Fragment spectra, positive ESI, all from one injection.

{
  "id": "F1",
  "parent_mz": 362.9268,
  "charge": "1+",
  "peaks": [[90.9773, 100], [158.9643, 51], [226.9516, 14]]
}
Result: Probably not a sample metabolite as such: salt cluster ion, C5H5O10Na6+. Retention time: 34 s.

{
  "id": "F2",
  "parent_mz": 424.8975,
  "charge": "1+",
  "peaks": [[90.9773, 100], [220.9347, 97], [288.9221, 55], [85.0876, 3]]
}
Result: Reads as inorganic or metal-containing ion. This scan alone may not settle the call. Retention time: 34 s.

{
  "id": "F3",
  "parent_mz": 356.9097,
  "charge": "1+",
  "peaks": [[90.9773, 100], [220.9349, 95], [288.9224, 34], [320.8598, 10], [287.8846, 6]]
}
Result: Reads as inorganic or metal-containing ion. This scan alone may not settle the call. Retention time: 35 s.

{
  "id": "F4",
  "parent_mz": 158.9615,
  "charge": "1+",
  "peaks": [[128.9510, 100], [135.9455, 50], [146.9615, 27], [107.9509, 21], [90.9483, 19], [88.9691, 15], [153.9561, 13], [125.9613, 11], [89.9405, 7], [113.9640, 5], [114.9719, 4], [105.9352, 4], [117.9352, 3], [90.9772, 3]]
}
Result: Reads as inorganic or metal-containing ion. Retention time: 35 s.

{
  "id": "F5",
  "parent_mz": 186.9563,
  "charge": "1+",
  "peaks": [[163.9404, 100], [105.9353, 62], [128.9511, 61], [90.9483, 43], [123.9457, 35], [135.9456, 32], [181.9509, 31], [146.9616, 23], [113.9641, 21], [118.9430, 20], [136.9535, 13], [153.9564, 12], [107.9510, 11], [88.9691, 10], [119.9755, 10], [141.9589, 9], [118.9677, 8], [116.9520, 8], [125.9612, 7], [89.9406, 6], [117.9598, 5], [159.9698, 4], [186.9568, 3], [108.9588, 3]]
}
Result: Reads as inorganic or metal-containing ion. Retention time: 35 s.

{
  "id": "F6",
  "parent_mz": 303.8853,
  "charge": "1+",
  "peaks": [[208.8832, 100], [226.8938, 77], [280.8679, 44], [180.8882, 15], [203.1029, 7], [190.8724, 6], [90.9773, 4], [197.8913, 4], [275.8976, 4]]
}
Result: Reads as inorganic or metal-containing ion. Retention time: 35 s.

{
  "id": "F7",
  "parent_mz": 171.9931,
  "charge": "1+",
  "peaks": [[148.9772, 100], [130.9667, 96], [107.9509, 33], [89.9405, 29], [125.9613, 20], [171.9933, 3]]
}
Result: Reads as inorganic or metal-containing ion. Retention time: 36 s.

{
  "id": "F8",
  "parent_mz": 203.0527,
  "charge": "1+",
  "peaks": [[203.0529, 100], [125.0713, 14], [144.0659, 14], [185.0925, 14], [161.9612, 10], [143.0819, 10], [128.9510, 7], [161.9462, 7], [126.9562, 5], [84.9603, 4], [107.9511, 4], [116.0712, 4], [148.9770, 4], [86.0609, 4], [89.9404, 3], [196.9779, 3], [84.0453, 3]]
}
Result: Best ion formula, uncertain: C6H12NaO6+. This scan alone may not settle the call. Retention time: 37 s.

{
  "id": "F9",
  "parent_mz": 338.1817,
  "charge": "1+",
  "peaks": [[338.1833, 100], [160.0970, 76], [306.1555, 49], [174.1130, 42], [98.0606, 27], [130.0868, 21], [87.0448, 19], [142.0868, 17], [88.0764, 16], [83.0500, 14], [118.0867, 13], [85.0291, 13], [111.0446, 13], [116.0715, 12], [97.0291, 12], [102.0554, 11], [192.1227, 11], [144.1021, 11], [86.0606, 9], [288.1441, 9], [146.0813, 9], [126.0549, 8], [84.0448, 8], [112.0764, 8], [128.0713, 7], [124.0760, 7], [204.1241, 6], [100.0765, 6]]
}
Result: Likely formula C14H27NO8 ([M+H]+, ion C14H28NO8+). Retention time: 39 s.
Peak formulas, by exact mass: 83.0500 C5H7O+ | 84.0448 C4H6NO+ | 85.0291 C4H5O2+ | 86.0606 C4H8NO+ | 87.0448 C4H7O2+ | 88.0764 C4H10NO+ | 97.0291 C5H5O2+ | 98.0606 C5H8NO+ | 100.0765 C5H10NO+ | 102.0554 C4H8NO2+ | 111.0446 C6H7O2+ | 112.0764 C6H10NO+ | 116.0715 C5H10NO2+ | 118.0867 C5H12NO2+ | 124.0760 C7H10NO+ | 126.0549 C6H8NO2+ | 128.0713 C6H10NO2+ | 130.0868 C6H12NO2+ | 142.0868 C7H12NO2+ | 144.1021 C7H14NO2+ | 146.0813 C6H12NO3+ | 160.0970 C7H14NO3+ | 174.1130 C8H16NO3+ | 204.1241 C9H18NO4+ | 288.1441 C13H22NO6+ | 306.1555 C13H24NO7+ | 338.1833 C14H28NO8+ (precursor)

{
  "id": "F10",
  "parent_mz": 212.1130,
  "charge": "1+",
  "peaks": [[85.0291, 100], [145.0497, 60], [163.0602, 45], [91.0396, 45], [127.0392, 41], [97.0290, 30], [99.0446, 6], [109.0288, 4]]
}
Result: [M+NH4]+ of C7H14O6; a weak lead is Methyl beta-galactoside, COC1OC(CO)C(O)C(O)C1O or something close to it. Retention time: 39 s.
Peak formulas, by exact mass: 85.0291 C4H5O2+ | 91.0396 C3H7O3+ | 97.0290 C5H5O2+ | 99.0446 C5H7O2+ | 109.0288 C6H5O2+ | 127.0392 C6H7O3+ | 145.0497 C6H9O4+ | 163.0602 C6H11O5+
Candidates for C7H14O6 [M+NH4]+, with the chance of each: Methyl beta-galactoside, COC1OC(CO)C(O)C(O)C1O, p=51% | 1-(5-hydroxy-4-methoxy-1,3-dioxan-2-yl)ethane-1,2-diol, COC1OC(C(O)CO)OCC1O, p=11% | not listed, p=38%

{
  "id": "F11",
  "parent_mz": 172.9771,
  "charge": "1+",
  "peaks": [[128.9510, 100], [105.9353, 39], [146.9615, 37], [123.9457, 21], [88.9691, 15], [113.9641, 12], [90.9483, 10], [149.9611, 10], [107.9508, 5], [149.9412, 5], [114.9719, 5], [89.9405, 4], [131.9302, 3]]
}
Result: Reads as inorganic or metal-containing ion. Retention time: 39 s.

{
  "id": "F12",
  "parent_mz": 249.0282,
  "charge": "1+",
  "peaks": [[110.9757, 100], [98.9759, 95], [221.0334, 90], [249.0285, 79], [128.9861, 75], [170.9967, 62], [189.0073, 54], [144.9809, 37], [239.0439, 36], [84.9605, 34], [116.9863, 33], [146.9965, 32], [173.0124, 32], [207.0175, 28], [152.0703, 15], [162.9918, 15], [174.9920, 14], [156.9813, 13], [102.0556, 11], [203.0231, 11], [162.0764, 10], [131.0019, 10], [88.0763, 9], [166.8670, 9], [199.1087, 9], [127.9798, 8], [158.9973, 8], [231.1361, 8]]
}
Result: Probably not a sample metabolite as such: calcium adduct ion, CaC7H13O7+. Retention time: 46 s.

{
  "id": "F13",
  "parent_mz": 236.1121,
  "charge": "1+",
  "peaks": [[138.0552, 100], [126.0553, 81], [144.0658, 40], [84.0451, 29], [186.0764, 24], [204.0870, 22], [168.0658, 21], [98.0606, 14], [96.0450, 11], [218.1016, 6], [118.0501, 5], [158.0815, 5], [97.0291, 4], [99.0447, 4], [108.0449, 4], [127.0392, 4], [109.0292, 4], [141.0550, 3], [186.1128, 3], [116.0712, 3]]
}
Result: [M+H]+ of C9H17NO6; a weak lead is Methyl 2-acetamido-2-deoxy-glucopyranoside, COC1OC(CO)C(O)C(O)C1NC(C)=O or something close to it. This scan alone may not settle the call. Retention time: 47 s.
Peak formulas, by exact mass: 84.0451 C4H6NO+ | 96.0450 C5H6NO+ | 97.0291 C5H5O2+ | 98.0606 C5H8NO+ | 99.0447 C5H7O2+ | 118.0501 C4H8NO3+ | 126.0553 C6H8NO2+ | 138.0552 C7H8NO2+ | 144.0658 C6H10NO3+ | 158.0815 C7H12NO3+ | 168.0658 C8H10NO3+ | 186.0764 C8H12NO4+ | 204.0870 C8H14NO5+

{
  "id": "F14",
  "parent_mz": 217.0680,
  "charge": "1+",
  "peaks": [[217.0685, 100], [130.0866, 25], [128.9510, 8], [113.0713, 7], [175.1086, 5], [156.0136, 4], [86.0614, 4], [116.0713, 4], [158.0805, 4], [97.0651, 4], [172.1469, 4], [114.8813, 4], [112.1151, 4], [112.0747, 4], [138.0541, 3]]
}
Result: The ion is C7H14NaO6+. This scan alone may not settle the call. Retention time: 47 s.

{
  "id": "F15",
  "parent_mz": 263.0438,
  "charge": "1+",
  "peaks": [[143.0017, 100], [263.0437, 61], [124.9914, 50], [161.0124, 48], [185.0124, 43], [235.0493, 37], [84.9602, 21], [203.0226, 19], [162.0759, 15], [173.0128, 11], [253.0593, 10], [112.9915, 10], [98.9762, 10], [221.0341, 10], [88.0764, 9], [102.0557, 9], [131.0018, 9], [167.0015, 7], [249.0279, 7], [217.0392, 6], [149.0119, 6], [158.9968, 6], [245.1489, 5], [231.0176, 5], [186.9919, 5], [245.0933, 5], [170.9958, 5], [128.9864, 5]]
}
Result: Probably not a sample metabolite as such: calcium adduct ion, CaC8H15O7+. Retention time: 50 s.

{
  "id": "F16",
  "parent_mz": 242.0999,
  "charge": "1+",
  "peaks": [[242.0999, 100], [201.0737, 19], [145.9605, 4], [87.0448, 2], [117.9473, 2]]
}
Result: Best ion formula, uncertain: C9H17NNaO5+. This scan alone may not settle the call. Retention time: 53 s.
Peak formulas, by exact mass: 87.0448 C4H7O2+ | 201.0737 C7H14NaO5+ | 242.0999 C9H17NNaO5+ (precursor)

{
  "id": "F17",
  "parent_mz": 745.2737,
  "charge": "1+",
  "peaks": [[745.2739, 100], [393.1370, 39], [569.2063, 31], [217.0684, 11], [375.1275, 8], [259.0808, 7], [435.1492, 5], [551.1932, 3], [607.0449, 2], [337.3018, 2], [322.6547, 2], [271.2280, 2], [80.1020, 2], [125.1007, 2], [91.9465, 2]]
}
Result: Likely formula C28H50O21 ([M+Na]+, ion C28H50NaO21+). Retention time: 55 s.
Peak formulas, by exact mass: 217.0684 C7H14NaO6+ | 271.2280 C16H31O3+ | 375.1275 C14H24NaO10+ | 569.2063 C21H38NaO16+ | 745.2739 C28H50NaO21+ (precursor)

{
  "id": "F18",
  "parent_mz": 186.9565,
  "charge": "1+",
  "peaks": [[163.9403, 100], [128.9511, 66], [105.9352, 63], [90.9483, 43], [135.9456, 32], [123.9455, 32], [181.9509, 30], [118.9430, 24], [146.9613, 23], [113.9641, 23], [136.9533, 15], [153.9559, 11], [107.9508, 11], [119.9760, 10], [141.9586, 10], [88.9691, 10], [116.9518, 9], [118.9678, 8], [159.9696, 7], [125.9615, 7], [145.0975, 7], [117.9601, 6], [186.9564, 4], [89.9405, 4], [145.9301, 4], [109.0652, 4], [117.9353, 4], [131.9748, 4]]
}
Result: Reads as inorganic or metal-containing ion. Retention time: 59 s.

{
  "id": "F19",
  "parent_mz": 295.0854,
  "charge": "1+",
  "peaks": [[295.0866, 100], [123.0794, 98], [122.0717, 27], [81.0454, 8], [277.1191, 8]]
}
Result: Best ion formula, uncertain: C12H15N4O3S+. Retention time: 62 s.
Peak formulas, by exact mass: 81.0454 C4H5N2+ | 122.0717 C6H8N3+ | 123.0794 C6H9N3+• | 295.0866 C12H15N4O3S+ (precursor)
Candidates for C12H14N4O3S [M+H]+, with the chance of each: Cc1ncc(Cn2c(C)c(CC(=O)O)sc2=O)c(N)n1 (in silico), p=13% | not listed, p=87%

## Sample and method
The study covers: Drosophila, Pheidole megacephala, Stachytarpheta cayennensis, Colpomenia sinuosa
Acquired on: Q Exactive
Preparation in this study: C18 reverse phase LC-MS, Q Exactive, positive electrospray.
Extract: methanol (100%)
Material: seawater dissolved organic matter
Latitude and longitude as deposited: 21.62 N, 158.02 W
Method: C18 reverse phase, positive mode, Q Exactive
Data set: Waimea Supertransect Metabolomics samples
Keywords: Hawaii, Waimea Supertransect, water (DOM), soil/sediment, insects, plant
